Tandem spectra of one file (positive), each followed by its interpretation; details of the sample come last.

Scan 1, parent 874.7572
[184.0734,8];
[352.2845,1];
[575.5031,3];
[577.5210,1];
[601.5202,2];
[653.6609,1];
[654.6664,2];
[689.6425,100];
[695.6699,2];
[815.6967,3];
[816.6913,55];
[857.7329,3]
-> Ion formula probably C58H100NO4+. Another ion of the same compound would help confirm this. Estimated probability 0.73. It comes off at 513 s.
Peak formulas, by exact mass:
  689.6425 C45H85O4+

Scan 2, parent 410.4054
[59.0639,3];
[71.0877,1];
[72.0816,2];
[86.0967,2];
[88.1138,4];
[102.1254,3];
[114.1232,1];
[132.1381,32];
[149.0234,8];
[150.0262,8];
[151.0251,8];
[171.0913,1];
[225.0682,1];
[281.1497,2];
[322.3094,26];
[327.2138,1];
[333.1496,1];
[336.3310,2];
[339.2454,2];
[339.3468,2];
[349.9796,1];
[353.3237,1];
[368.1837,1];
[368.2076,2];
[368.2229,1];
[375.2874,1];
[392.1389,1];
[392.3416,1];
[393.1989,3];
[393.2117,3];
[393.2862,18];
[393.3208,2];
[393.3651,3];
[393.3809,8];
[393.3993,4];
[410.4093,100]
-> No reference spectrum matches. No formula scored well. Mass differences fit NH3 to 393.3809. Fragments with one fitting formula: 132.1381 C7H18NO+, 72.0816 C4H10N+. It comes off at 724 s.

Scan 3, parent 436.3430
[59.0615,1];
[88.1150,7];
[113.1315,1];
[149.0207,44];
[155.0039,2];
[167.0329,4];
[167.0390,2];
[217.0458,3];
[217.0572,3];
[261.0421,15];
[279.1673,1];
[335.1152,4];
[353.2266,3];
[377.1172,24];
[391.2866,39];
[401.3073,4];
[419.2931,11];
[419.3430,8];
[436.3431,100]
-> Composition C26H46NO4+; not identified further. This scan alone may not settle the call. It comes off at 683 s.

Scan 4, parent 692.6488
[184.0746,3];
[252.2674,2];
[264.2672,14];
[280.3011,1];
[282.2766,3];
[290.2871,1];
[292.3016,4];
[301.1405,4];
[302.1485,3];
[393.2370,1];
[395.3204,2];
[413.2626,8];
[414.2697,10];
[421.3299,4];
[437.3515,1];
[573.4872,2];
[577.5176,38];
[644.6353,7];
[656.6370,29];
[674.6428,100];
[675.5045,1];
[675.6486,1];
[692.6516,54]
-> Reads as inorganic or metal-containing ion. Estimated probability 0.80. It comes off at 495 s.

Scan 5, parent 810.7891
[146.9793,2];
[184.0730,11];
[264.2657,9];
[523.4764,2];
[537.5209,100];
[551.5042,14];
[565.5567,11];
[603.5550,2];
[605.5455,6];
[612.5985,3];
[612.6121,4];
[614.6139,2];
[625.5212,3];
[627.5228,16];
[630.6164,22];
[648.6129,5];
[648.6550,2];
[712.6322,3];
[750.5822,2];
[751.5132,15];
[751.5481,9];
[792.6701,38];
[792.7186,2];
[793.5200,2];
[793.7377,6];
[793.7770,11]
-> Ion C51H104NO5+, likely [M+NH4]+ of C51H100O5; structure open. It comes off at 658 s.

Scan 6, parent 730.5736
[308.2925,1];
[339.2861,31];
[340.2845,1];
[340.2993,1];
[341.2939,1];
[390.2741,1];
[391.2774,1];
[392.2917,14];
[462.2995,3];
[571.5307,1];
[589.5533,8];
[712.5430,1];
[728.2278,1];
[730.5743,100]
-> Composition C41H81NO7P+; not identified further. It comes off at 583 s.

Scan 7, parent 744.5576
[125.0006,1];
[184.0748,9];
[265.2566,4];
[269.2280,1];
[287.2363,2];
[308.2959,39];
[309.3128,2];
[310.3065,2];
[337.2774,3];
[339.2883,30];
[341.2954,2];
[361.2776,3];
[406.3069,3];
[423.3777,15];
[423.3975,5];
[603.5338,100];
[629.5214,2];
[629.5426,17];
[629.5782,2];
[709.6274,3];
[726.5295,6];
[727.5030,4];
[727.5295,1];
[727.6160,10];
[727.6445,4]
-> Ion formula probably C41H79NO8P+. Estimated probability 0.79. It comes off at 540 s.
Peak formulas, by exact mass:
  184.0748 C12H10NO+
  308.2959 C20H38NO+
  339.2883 C21H39O3+
  603.5338 C39H71O4+

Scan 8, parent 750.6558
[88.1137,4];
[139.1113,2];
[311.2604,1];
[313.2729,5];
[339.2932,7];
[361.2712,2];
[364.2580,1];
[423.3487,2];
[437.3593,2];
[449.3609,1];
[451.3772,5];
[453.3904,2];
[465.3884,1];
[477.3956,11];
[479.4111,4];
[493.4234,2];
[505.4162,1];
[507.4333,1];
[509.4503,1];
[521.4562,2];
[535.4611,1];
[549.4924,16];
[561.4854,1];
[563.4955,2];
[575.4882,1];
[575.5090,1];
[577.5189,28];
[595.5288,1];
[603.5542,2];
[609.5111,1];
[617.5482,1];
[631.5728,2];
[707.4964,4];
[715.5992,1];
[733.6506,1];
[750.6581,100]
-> Ion formula probably C46H88NO6+. This scan alone may not settle the call. Estimated probability 0.82. It comes off at 570 s.
Peak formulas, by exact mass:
  139.1113 C9H15O+
  313.2729 C19H37O3+
  339.2932 C24H37N+•
  361.2712 C23H37O3+
  423.3487 C26H47O4+
  437.3593 C27H49O4+
  449.3609 C28H49O4+
  451.3772 C28H51O4+
  477.3956 C30H53O4+
  479.4111 C30H55O4+
  493.4234 C31H57O4+
  521.4562 C33H61O4+
  577.5189 C37H69O4+
  603.5542 C36H75O6+
  750.6581 C46H88NO6+ precursor

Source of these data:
Run details: run type: pooled QC
Study: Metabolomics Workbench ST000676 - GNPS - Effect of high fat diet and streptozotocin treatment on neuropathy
Tags: Metabolomics Workbench, ST000676, MS analysis
